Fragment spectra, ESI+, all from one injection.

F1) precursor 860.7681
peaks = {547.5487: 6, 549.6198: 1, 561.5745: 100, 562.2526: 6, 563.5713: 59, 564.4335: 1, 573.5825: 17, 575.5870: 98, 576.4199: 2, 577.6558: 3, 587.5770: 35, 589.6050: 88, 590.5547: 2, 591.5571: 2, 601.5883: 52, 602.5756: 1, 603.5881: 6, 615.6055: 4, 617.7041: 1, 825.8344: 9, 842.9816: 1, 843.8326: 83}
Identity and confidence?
The ion is C54H102NO6+. A better scan would help confirm this. Retention time: 69.7 min.

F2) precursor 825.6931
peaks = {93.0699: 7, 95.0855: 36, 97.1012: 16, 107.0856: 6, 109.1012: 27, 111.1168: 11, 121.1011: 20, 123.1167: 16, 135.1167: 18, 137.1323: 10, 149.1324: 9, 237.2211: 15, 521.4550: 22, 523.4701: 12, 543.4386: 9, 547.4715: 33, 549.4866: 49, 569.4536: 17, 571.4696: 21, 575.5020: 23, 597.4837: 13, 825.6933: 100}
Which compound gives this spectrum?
Likely formula C51H94O6 ([M+Na]+, ion C51H94NaO6+). Retention time: 69.2 min.
Peaks:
  825.6933 precursor
  597.4837 C37H66NaO4+
  571.4696 C35H64NaO4+
  569.4536 C35H62NaO4+
  237.2211 C16H29O+
  149.1324 C11H17+
  137.1323 C10H17+
  135.1167 C10H15+
  123.1167 C9H15+
  121.1011 C9H13+
  111.1168 C8H15+
  109.1012 C8H13+
  107.0856 C8H11+
  97.1012 C7H13+
  95.0855 C7H11+
  93.0699 C7H9+

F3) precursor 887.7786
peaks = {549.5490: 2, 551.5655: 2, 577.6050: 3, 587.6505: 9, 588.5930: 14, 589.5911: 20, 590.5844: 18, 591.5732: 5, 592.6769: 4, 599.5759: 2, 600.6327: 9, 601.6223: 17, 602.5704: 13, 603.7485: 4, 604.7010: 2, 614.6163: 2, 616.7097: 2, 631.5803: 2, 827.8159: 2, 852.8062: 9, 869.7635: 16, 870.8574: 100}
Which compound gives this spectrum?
The ion is C55H103N2O6+. Another ion of the same compound would help confirm this. Retention time: 69.2 min.

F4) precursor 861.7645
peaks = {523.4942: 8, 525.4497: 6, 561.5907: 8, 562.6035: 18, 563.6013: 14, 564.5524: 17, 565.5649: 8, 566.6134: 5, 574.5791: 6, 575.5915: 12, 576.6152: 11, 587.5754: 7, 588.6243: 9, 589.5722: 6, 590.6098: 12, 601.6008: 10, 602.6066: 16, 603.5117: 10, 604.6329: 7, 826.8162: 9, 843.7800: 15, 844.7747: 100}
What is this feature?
The ion is C53H101N2O6+. Another ion of the same compound would help confirm this. Retention time: 69.1 min.

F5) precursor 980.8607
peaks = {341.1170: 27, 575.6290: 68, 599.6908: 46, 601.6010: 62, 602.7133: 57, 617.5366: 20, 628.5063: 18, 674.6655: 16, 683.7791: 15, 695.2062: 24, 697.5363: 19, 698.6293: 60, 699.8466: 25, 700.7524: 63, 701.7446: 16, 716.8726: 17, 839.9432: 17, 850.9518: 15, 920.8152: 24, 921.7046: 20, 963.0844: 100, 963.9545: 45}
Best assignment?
Best ion formula, uncertain: C63H114NO6+. Retention time: 69.6 min.

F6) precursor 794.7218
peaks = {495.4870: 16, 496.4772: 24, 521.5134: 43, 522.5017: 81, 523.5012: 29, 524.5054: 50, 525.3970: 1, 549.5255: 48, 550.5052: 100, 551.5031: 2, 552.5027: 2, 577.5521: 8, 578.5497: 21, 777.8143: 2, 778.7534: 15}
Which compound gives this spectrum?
Best ion formula, uncertain: C49H96NO6+. Retention time: 69.0 min.

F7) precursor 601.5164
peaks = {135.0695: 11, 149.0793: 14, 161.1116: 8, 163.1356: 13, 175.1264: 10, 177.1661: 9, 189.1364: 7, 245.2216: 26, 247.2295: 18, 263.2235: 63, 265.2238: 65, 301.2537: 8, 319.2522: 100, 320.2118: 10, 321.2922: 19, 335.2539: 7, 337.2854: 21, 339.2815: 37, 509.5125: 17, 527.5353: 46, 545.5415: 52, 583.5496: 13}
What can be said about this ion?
Best ion formula, uncertain: C39H69O4+. A better scan would help confirm this. Some main peaks are unassigned, so the spectrum may be mixed. Retention time: 69.4 min.

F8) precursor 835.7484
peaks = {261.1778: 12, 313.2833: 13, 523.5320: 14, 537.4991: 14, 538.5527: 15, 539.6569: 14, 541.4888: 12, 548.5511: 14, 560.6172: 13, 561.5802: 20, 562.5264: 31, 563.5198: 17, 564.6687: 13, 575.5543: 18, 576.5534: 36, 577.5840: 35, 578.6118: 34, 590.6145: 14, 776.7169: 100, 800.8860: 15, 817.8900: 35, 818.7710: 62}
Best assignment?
Best ion formula, uncertain: C51H99N2O6+. Another ion of the same compound would help confirm this. Retention time: 69.1 min.

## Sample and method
Organism or sample type: Mus musculus
MS platform: LTQ Orbitrap Velos Pro
Study design: Lipidomics of mouse lung after infection with wild-type or mutant H7N9 influenza virus, compared with mock inoculation. Lungs were collected at 1, 2, 4 and 7 days after infection with about 5 biological replicates per group.
Material: lung
Time: 1 days
Treatment: mock inoculation (PBS)
Method: lipidomics LC-MS/MS positive mode, LTQ Orbitrap Velos Pro
Dataset: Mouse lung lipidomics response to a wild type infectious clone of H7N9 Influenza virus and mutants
